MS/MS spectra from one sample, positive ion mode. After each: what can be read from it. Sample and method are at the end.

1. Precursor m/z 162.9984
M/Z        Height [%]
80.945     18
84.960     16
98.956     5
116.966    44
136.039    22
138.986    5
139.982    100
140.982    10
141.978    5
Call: Reads as inorganic or metal-containing ion. (p = 0.80). Elutes at 0.6 min.

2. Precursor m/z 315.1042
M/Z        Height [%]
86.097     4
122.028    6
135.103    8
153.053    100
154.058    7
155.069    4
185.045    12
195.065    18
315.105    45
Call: Tentative composition C12H20NaO8+. This scan alone may not settle the call. (p = 0.71). Elutes at 0.6 min.
Assigned peaks: m/z 153.053 C6H10NaO3+ loss of C6H10O5; m/z 185.045 C8H9O5+ loss of C4H11NaO3; m/z 195.065 C10H11O4+ loss of C2H9NaO4; m/z 315.105 precursor

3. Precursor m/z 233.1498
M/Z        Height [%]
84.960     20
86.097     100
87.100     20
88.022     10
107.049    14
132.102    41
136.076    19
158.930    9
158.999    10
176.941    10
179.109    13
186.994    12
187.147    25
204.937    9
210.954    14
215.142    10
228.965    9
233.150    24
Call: Likely formula C10H20N2O4 ([M+H]+, ion C10H21N2O4+). Class: Carboxylic acids and derivatives. (p = 0.86). Elutes at 0.6 min.
Assigned peaks: m/z 86.097 C5H12N+ loss of C5H9NO4; m/z 107.049 C7H7O+ loss of C3H14N2O3; m/z 132.102 C6H14NO2+ loss of C4H7NO2; m/z 136.076 C8H10NO+ loss of C2H11NO3; m/z 233.150 precursor

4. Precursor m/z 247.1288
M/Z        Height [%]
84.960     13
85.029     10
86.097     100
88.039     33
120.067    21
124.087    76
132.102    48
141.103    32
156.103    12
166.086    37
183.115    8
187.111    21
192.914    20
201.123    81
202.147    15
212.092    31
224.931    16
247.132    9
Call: Likely formula C10H18N2O5 ([M+H]+, ion C10H19N2O5+). (p = 0.85). Elutes at 0.6 min.
Assigned peaks: m/z 85.029 C4H5O2+ loss of C6H14N2O3; m/z 86.097 C5H12N+ loss of C5H7NO5; m/z 88.039 C3H6NO2+ loss of C7H13NO3; m/z 132.102 C6H14NO2+ loss of C4H5NO3; m/z 141.103 C7H13N2O+ loss of C3H6O4; m/z 166.086 C9H12NO2+ loss of CH7NO3; m/z 201.123 C9H17N2O3+ loss of CH2O2; m/z 212.092 C10H14NO4+ loss of H2O + NH3; m/z 247.132 precursor
Ranked candidates for C10H18N2O5 [M+H]+: aspartylleucine, CC(C)CC(NC(=O)C(N)CC(=O)O)C(=O)O (18%); Asp-Ile, CCC(C)C(NC(=O)C(N)CC(=O)O)C(=O)O (11%); Leu-Asp, CC(C)CC(N)C(=O)NC(CC(=O)O)C(=O)O (4%); not listed (67%)

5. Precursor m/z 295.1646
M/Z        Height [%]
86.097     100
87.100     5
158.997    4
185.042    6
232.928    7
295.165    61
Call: Tentative composition C15H23N2O4+. This scan alone may not settle the call. (p = 0.62). Elutes at 0.7 min.
Assigned peaks: m/z 86.097 C5H12N+; m/z 295.165 precursor

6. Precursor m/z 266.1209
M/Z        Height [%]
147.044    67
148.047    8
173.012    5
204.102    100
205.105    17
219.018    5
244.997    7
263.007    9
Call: Likely formula C14H20NO2S ([M]+, ion C14H20NO2S+). (p = 0.85). Elutes at 0.7 min.
Assigned peaks: m/z 147.044 C9H7O2+ loss of C5H13NS; m/z 204.102 C12H14NO2+ loss of C2H6S
Ranked candidates for C14H20NO2S [M]+: C[S+](C)CCCNC(=O)C=Cc1ccc(O)cc1 (in silico) (24%); not listed (76%)

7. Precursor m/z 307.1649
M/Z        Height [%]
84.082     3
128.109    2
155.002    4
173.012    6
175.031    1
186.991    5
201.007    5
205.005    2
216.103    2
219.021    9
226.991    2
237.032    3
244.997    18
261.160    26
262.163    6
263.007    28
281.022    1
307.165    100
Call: Probably not a sample metabolite as such: calcium adduct ion, CaC10H27N4O4+. (p = 0.60). Elutes at 0.7 min.

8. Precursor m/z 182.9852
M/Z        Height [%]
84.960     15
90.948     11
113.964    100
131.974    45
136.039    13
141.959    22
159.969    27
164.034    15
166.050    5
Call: Reads as inorganic or metal-containing ion. (p = 0.80). Elutes at 0.7 min.

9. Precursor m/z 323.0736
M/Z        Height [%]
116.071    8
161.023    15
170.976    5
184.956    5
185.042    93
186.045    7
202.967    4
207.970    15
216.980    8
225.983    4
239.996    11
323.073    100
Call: Likely formula C13H16O8 ([M+Na]+, ion C13H16NaO8+). (p = 0.73). Elutes at 0.7 min.
Assigned peaks: m/z 161.023 C9H5O3+ loss of C4H11NaO5; m/z 185.042 C6H10NaO5+ loss of C7H6O3; m/z 323.073 precursor

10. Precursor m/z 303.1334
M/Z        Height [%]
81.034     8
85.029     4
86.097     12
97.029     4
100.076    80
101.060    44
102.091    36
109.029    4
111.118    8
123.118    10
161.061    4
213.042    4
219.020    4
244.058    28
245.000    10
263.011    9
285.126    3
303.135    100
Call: Tentative formulas, best first: C16H19N2O4+ (50% of fragment height). Top candidate: [M+H]+ of C16H18N2O4. Under C16H19N2O4+: fragments: 109.029 C6H5O2+, 102.091 C5H12NO+, 101.060 C5H9O2+, 100.076 C5H10NO+, 97.029 C5H5O2+, 85.029 C4H5O2+, 81.034 C5H5O+. Elutes at 0.7 min.

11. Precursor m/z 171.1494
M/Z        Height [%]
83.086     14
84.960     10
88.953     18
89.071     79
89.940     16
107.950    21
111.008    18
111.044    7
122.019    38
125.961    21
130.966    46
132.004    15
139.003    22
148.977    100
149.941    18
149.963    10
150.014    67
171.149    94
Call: Tentative composition C9H19N2O+. This spectrum alone may not be enough to confirm it. Some main peaks are unassigned, so the spectrum may be mixed. Elutes at 0.7 min.

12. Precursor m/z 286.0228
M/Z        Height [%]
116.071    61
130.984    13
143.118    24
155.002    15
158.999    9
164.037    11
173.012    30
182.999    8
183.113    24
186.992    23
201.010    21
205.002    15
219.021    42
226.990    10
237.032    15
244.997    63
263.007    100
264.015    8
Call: Low-mass fragments fit 116.071 C5H10NO2+. Elutes at 0.7 min.

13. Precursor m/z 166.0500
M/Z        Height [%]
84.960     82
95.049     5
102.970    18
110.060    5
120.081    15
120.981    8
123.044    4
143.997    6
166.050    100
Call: Probably not a sample metabolite as such: calcium adduct ion, CaC2H12N3O3+. (p = 0.59). Elutes at 0.7 min.

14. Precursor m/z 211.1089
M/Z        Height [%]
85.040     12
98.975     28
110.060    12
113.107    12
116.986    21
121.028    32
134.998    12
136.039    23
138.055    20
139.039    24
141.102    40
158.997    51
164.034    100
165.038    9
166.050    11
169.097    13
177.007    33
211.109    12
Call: Tentative composition C10H15N2O3+. May be an in-source fragment. Some main peaks are unassigned, so the spectrum may be mixed. Elutes at 0.7 min.

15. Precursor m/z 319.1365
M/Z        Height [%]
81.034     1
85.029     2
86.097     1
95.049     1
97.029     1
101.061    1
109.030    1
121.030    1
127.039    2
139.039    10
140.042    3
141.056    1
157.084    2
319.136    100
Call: Likely formula C12H24O8 ([M+Na]+, ion C12H24NaO8+). (p = 0.88). Elutes at 0.7 min.
Assigned peaks: m/z 81.034 C5H5O+; m/z 85.029 C4H5O2+; m/z 95.049 C6H7O+; m/z 97.029 C5H5O2+; m/z 101.061 C5H9O2+; m/z 127.039 C6H7O3+ loss of C6H17NaO5; m/z 139.039 C7H7O3+ loss of C5H17NaO5; m/z 157.084 C6H14NaO3+ loss of C6H10O5; m/z 319.136 precursor

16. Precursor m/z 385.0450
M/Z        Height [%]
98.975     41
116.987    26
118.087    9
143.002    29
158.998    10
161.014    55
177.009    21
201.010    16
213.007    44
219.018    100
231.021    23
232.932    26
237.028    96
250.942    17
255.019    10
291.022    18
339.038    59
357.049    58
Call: Reads as metal adduct ion. (p = 0.56). Elutes at 0.7 min.

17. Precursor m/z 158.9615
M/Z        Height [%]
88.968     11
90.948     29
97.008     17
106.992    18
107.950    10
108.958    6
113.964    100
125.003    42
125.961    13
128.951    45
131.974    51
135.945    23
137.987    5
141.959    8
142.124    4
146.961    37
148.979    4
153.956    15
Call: Reads as inorganic or metal-containing ion. (p = 0.80). Elutes at 0.8 min.

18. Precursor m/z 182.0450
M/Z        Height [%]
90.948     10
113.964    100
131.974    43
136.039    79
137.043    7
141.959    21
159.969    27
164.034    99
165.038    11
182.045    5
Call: The ion is C8H8NO4+. Some main peaks are unassigned, so the spectrum may be mixed. Elutes at 0.8 min.

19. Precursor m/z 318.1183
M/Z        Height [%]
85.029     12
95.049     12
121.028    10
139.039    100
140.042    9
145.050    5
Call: Tentatively Benzoic acid + 1O, O-Hex, O=C(O)c1ccc(OC2OC(CO)C(O)C(O)C2O)cc1 or a related isomer (C13H16O8, [M+NH4]+). Class: Organooxygen compounds. (p = 0.62). Elutes at 0.8 min.
Assigned peaks: m/z 85.029 C4H5O2+; m/z 95.049 C6H7O+; m/z 121.028 C7H5O2+ loss of C6H15NO6; m/z 139.039 C7H7O3+ loss of C6H13NO5; m/z 145.050 C6H9O4+ loss of C7H11NO4
Ranked candidates for C13H16O8 [M+NH4]+: Benzoic acid + 1O, O-Hex, O=C(O)c1ccc(OC2OC(CO)C(O)C(O)C2O)cc1 (14%); glucosyl salicylate, O=C(OC1OC(CO)C(O)C(O)C1O)c1ccccc1O (4%); 1-(4-Hydroxybenzoyl)glucose, O=C(OC1OC(CO)C(O)C(O)C1O)c1ccc(O)cc1 (4%); not listed (78%)

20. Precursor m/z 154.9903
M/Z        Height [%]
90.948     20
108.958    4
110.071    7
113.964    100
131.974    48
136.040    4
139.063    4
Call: Reads as inorganic or metal-containing ion. (p = 0.80). Elutes at 0.8 min.

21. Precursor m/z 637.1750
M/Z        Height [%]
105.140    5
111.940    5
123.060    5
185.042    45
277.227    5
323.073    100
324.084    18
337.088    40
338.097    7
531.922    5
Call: Likely formula C27H34O16 ([M+Na]+, ion C27H34NaO16+). (p = 0.81). Elutes at 0.8 min.
Assigned peaks: m/z 185.042 C6H10NaO5+; m/z 323.073 C13H16NaO8+; m/z 324.084 C15H16O8+•; m/z 337.088 C14H18NaO8+

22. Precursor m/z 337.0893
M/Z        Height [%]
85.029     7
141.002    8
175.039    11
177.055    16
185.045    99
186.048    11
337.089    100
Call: Likely formula C14H18O8 ([M+Na]+, ion C14H18NaO8+). (p = 0.89). Elutes at 0.8 min.
Assigned peaks: m/z 85.029 C4H5O2+; m/z 141.002 C2H5O7+ loss of C12H13NaO; m/z 175.039 C10H7O3+ loss of C4H11NaO5; m/z 177.055 C10H9O3+ loss of C4H9NaO5; m/z 185.045 C8H9O5+ loss of C6H9NaO3; m/z 337.089 precursor

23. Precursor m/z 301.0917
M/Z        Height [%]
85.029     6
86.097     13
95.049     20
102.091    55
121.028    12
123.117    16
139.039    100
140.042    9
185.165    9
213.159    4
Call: Neutral losses: C6H10O5 to 139.039, C6H12O6 to 121.028. Low-mass fragments fit 139.039 C7H7O3+, 95.049 C6H7O+, 86.097 C5H12N+, 85.029 C4H5O2+. Elutes at 0.8 min.

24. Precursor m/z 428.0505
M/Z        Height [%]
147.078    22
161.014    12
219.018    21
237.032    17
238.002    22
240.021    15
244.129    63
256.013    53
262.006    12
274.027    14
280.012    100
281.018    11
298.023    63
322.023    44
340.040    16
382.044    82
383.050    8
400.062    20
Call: Reads as metal adduct ion. (p = 0.63). Elutes at 0.8 min.

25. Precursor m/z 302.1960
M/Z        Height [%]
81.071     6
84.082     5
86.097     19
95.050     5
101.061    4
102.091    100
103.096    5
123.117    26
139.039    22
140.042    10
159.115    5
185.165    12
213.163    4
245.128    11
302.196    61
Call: Tentatively CC1(C)CC(OC(=O)CCC(=O)O)CC(C)(C)N1CCO (C15H27NO5, [M+H]+). (p = 0.60). Elutes at 0.8 min.
Assigned peaks: m/z 81.071 C6H9+; m/z 84.082 C5H10N+; m/z 86.097 C5H12N+; m/z 95.050 C6H7O+; m/z 102.091 C5H12NO+; m/z 123.117 C9H15+ loss of C6H13NO5; m/z 139.039 C7H7O3+ loss of C8H21NO2; m/z 302.196 precursor
Ranked candidates for C15H27NO5 [M+H]+: CC1(C)CC(OC(=O)CCC(=O)O)CC(C)(C)N1CCO (60%); CC1(C)CC(O)CC(C)(C)N1CCOC(=O)CCC(=O)O (5%); CCON1C(C)(C)CC(OC(=O)CCC(=O)O)CC1(C)C (4%); CC(O)N1C(C)(C)CC(OC(=O)CCC(=O)O)CC1(C)C (3%); not listed (28%)

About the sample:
Organism or sample type: Zea mays
Mass spectrometer: Q-Exactive
Study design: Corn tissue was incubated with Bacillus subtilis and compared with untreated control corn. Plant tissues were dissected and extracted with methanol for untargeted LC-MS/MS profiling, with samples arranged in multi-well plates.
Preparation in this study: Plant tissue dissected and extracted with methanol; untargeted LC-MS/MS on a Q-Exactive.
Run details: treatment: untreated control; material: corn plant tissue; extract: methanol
Data set: Corn-Bacillus Interaction V
